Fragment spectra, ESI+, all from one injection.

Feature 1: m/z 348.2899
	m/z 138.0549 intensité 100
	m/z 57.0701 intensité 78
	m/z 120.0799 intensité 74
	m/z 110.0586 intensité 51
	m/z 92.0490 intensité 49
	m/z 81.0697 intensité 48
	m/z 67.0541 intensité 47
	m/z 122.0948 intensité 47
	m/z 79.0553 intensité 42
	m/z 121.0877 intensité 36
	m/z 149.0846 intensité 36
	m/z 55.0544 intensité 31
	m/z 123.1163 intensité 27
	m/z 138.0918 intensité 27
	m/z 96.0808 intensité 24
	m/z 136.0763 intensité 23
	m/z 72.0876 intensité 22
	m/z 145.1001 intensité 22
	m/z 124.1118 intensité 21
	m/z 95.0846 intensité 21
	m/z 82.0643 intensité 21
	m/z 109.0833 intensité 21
Ion formula C22H38NO2+; adduct and structure open. This scan alone may not settle the call. It comes off at 9.2 min.

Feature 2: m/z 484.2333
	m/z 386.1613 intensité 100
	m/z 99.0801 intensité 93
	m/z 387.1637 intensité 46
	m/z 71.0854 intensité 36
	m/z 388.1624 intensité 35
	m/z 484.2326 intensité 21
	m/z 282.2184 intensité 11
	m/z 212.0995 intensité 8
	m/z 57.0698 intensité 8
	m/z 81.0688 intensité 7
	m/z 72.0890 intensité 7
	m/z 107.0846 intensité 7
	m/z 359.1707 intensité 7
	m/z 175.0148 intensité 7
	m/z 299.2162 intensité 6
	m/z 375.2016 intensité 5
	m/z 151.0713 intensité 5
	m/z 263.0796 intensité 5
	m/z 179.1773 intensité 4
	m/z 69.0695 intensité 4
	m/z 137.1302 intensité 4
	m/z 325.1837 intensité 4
Low-mass fragments fit 107.0846 C8H11+, 71.0854 C5H11+, 57.0698 C4H9+. No formula scored well. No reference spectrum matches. It comes off at 9.2 min.

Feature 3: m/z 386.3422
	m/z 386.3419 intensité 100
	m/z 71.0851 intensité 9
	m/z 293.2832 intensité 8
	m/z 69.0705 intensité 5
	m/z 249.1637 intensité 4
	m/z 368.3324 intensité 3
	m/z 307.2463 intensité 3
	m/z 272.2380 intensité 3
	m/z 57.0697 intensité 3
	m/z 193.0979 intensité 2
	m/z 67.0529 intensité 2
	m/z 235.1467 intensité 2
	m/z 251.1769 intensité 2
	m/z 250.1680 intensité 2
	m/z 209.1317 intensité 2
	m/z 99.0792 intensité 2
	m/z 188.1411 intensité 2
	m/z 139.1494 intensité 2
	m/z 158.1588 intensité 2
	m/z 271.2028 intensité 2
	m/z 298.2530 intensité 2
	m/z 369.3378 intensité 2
Precursor loses H2O to 368.3324. Tentative composition C26H44NO+. It comes off at 8.5 min.

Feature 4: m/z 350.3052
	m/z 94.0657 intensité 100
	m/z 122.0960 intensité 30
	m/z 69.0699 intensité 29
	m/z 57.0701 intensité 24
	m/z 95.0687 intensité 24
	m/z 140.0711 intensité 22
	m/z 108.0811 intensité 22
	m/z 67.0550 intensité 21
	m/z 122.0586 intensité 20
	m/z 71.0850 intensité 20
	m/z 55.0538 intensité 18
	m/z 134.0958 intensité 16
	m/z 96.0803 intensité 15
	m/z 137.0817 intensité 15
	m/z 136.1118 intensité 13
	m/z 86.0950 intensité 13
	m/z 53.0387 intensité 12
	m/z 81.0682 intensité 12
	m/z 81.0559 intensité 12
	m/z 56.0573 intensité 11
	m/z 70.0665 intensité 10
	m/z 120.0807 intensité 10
Tentative composition C22H40NO2+. This spectrum alone may not be enough to confirm it. It comes off at 9.0 min.

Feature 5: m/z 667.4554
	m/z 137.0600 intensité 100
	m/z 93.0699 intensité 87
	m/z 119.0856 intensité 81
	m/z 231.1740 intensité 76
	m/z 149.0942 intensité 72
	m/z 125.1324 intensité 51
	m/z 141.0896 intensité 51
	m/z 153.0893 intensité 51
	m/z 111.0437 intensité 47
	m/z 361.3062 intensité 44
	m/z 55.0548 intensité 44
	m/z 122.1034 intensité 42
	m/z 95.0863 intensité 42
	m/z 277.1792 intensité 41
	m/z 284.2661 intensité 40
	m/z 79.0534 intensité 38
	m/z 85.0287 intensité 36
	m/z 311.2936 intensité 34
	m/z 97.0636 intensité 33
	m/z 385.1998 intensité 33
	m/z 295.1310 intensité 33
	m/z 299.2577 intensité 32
Low-mass fragments fit 125.1324 C9H17+, 119.0856 C9H11+, 93.0699 C7H9+. No formula scored well. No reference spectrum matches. It comes off at 8.9 min.

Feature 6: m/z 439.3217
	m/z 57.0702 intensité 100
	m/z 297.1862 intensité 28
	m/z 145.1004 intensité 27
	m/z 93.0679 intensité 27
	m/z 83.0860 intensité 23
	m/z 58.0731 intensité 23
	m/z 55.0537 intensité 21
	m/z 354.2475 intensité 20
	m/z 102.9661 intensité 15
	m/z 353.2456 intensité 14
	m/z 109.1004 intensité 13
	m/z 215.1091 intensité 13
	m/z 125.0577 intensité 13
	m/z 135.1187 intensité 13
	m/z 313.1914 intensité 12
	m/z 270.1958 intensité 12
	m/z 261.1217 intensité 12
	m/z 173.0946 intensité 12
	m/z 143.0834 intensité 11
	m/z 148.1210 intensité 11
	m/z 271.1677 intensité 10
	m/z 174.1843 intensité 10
Tentative composition C29H43O3+. It comes off at 9.0 min.

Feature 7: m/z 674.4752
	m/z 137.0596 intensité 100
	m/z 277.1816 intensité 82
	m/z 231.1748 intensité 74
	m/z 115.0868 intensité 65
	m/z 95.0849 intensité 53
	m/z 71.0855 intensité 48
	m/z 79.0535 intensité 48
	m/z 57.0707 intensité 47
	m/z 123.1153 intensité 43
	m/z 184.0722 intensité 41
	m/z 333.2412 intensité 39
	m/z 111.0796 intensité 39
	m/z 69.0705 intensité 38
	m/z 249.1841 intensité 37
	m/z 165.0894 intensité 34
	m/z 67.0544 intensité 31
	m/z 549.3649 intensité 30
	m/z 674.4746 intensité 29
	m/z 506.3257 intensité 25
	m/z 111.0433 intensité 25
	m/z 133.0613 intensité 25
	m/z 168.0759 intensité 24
Low-mass fragments fit 115.0868 C5H11N2O+, 95.0849 C7H11+, 71.0855 C5H11+. No formula scored well. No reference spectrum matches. It comes off at 8.5 min.

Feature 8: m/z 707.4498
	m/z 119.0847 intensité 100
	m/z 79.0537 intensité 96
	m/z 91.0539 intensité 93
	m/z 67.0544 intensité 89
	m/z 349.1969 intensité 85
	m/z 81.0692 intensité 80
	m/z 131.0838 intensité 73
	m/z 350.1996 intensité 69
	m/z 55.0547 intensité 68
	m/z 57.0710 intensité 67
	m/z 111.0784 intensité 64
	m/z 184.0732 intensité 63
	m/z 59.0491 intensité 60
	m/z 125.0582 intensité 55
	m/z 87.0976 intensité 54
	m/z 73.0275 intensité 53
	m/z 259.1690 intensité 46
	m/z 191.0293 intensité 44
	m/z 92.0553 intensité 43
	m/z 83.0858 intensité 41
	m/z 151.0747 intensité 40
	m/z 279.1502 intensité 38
Low-mass fragments fit 119.0847 C9H11+, 91.0539 C7H7+, 79.0537 C6H7+. Tentative formulas, best first: C41H64NaO8+, score 0.12. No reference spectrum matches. It comes off at 8.8 min.

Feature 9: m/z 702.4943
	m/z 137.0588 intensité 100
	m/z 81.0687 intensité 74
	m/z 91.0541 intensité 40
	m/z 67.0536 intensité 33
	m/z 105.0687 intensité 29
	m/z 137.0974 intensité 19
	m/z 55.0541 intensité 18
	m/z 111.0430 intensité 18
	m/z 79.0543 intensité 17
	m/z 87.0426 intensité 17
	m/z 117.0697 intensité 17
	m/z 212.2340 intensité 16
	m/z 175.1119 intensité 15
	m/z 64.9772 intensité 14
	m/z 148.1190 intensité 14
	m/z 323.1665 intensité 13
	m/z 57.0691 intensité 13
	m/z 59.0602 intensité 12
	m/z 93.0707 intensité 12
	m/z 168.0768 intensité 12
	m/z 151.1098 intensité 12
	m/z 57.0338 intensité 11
Tentative composition C41H68NO8+. It comes off at 8.9 min.

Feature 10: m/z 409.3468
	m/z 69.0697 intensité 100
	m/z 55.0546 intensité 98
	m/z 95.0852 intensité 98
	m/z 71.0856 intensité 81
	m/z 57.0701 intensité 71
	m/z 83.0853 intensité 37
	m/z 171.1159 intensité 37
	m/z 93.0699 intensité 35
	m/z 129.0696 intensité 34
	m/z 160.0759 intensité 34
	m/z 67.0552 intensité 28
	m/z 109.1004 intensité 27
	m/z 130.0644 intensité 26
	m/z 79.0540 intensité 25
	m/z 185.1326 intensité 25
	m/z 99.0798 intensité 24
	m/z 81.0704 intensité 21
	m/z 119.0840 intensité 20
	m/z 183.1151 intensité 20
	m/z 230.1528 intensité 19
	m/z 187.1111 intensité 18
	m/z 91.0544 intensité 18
Low-mass fragments fit 95.0852 C7H11+, 69.0697 C5H9+, 55.0546 C4H7+. No formula scored well. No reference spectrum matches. It comes off at 8.3 min.

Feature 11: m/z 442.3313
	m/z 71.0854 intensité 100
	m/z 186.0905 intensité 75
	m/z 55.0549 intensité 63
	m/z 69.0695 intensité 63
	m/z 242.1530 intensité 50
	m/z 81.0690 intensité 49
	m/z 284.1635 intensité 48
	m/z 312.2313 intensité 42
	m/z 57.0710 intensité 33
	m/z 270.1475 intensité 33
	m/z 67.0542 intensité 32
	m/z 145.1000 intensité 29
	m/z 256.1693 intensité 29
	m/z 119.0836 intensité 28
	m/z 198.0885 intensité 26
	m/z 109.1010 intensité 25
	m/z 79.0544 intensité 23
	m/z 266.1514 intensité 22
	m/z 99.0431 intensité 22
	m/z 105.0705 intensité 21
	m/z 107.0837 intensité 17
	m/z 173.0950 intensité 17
Tentative composition C28H44NO3+. It comes off at 9.2 min.

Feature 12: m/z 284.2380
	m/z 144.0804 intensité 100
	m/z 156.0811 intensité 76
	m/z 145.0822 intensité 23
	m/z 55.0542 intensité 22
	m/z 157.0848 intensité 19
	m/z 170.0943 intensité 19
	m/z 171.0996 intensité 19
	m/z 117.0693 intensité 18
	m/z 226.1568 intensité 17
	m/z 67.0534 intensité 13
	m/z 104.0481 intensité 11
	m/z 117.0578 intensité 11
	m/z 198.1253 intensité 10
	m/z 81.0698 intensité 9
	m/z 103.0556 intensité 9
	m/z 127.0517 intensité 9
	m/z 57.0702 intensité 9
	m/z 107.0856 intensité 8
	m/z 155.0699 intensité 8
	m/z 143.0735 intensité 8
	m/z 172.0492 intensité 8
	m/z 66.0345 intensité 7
Tentative composition C20H30N+. It comes off at 8.1 min.

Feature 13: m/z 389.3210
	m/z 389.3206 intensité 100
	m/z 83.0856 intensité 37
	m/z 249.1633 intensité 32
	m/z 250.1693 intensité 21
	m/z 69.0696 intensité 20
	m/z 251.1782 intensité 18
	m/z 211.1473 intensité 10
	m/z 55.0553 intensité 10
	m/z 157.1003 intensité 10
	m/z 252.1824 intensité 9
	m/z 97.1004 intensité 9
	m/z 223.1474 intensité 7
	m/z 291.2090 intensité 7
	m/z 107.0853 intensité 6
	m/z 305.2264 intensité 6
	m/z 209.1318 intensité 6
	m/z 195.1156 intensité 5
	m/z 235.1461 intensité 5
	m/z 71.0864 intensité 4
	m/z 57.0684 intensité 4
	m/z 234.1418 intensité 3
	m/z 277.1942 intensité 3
Tentative composition C29H41+. It comes off at 8.4 min.

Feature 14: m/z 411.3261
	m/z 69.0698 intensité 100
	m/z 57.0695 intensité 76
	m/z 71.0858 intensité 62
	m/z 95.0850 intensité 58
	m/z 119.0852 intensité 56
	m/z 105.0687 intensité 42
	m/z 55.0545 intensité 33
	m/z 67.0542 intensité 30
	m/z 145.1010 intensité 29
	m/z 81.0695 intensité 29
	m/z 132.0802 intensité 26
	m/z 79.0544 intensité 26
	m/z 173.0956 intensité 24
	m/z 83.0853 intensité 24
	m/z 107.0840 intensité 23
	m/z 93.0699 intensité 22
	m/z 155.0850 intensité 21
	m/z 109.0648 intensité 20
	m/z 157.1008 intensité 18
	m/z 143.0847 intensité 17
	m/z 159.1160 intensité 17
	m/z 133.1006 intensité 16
Tentative composition C28H43O2+. It comes off at 8.2 min.

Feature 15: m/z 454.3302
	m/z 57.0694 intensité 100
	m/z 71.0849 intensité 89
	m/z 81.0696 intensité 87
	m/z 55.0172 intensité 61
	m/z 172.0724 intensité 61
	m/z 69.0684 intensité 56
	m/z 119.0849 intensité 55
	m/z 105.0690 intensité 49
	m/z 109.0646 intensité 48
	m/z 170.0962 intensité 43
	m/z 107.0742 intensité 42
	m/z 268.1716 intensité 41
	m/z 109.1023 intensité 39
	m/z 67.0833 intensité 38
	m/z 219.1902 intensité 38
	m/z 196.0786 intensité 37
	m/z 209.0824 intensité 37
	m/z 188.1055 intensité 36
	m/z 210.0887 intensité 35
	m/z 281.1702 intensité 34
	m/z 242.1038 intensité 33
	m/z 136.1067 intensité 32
Low-mass fragments fit 81.0696 C6H9+, 71.0849 C5H11+, 57.0694 C4H9+. No formula scored well. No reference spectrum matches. It comes off at 9.1 min.

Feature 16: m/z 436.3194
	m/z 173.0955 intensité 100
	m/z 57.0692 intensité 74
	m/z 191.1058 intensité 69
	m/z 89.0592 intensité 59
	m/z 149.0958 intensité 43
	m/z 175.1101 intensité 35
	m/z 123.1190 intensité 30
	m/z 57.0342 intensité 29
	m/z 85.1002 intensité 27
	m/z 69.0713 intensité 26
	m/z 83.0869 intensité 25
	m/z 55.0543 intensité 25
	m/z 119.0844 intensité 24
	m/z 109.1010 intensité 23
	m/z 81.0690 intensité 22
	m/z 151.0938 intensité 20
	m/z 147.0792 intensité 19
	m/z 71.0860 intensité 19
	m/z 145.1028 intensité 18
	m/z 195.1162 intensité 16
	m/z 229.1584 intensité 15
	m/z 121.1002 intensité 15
Low-mass fragments fit 89.0592 C4H9O2+, 57.0692 C4H9+, 57.0342 C3H5O+. No formula scored well. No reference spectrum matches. It comes off at 8.1 min.

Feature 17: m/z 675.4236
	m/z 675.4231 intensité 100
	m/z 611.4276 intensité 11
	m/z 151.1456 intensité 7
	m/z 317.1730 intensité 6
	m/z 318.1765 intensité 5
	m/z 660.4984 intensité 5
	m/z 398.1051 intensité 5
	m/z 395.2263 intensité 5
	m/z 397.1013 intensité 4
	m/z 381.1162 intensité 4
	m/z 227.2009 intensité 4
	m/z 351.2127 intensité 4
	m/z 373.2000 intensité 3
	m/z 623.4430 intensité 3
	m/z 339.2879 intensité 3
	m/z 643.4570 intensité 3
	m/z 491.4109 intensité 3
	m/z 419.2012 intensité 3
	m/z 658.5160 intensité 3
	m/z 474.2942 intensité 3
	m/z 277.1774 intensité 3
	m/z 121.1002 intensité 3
Low-mass fragments fit 121.1002 C9H13+. No formula scored well. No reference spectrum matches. It comes off at 9.0 min.

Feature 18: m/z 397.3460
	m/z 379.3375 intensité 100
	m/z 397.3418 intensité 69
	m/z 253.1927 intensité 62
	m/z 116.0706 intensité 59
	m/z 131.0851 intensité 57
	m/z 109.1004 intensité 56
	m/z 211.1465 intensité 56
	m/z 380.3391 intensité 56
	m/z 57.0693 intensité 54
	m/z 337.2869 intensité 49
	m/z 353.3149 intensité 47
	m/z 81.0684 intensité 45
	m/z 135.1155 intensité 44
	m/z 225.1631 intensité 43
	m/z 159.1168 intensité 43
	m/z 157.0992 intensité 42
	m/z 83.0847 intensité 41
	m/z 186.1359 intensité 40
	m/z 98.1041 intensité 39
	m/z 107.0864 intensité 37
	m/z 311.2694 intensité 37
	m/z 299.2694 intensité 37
Low-mass fragments fit 131.0851 C10H11+, 116.0706 C5H10NO2+, 109.1004 C8H13+. No formula scored well. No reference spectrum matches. It comes off at 8.5 min.

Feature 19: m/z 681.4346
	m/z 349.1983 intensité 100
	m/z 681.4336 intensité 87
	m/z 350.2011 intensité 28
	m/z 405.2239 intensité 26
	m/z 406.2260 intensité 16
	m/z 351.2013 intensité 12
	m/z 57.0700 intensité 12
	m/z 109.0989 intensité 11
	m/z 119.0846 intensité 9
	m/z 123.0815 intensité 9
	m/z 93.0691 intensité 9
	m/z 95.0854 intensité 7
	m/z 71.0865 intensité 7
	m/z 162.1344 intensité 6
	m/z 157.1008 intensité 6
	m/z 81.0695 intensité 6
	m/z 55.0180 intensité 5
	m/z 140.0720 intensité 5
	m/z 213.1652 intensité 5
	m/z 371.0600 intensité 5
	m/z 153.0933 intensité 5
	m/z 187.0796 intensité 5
Low-mass fragments fit 119.0846 C9H11+, 93.0691 C7H9+, 57.0700 C4H9+. Tentative formulas, best first: C31H68N2NaO8P2+, score 0.09. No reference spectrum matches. It comes off at 8.6 min.

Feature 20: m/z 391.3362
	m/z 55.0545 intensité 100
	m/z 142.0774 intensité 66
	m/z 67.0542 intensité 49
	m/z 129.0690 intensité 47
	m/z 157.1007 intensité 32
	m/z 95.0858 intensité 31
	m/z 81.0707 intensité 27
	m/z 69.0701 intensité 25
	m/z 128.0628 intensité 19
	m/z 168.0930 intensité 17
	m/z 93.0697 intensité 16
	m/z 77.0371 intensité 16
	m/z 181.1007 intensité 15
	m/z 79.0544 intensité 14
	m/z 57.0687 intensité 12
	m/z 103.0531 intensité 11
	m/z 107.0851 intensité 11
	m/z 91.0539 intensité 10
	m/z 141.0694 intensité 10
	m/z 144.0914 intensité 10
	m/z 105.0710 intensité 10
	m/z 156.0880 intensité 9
Tentative formulas, best first: C29H43+, score 0.83. Under C29H43+: fragment formulas: 157.1007 C12H13+, 129.0690 C10H9+, 67.0542 C5H7+, 55.0545 C4H7+. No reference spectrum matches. It comes off at 8.3 min.

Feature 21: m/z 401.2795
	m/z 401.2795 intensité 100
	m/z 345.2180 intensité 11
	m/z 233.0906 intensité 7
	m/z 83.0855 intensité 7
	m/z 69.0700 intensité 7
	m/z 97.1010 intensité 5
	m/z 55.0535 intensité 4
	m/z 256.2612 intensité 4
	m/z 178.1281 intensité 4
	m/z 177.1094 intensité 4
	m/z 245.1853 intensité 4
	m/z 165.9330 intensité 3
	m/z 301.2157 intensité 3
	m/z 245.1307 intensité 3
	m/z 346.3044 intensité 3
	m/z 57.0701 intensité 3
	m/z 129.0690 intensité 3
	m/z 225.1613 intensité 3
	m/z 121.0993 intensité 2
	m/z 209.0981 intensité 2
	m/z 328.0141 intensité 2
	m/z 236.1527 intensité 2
Precursor loses C4H8 to 345.2180. Main product ions: 345.2180 C20H29N2O3+, 245.1853 C12H25N2O3+, 97.1010 C7H13+, 83.0855 C6H11+, 69.0700 C5H9+, 55.0535 C4H7+. Tentative composition C24H37N2O3+. It comes off at 8.7 min.

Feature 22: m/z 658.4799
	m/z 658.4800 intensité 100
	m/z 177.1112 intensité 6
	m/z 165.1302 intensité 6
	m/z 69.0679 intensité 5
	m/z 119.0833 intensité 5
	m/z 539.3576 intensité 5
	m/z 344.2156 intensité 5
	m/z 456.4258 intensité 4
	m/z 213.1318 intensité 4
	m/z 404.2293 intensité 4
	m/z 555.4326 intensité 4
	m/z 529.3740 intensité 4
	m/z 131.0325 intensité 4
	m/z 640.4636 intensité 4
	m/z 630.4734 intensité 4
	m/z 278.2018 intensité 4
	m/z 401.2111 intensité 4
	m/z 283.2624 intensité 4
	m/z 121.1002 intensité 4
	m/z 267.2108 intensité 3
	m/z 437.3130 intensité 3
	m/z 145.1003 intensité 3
Tentative composition C38H64N3O6+. It comes off at 8.4 min.
Structure candidates for C38H63N3O6 [M+H]+, most likely first: CCC1C=CCCC2(CC3CCC4C(C(=O)OCCCCCCCCCCCCCCCC(=O)[O-])C5(CCCC(C)O5)NC(=[N+]34)N2)O1 (0.38) | something else (0.62)

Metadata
Sample origin: Tunicata
Mass spectrometer: 6545 Q-TOF LC/MS
Study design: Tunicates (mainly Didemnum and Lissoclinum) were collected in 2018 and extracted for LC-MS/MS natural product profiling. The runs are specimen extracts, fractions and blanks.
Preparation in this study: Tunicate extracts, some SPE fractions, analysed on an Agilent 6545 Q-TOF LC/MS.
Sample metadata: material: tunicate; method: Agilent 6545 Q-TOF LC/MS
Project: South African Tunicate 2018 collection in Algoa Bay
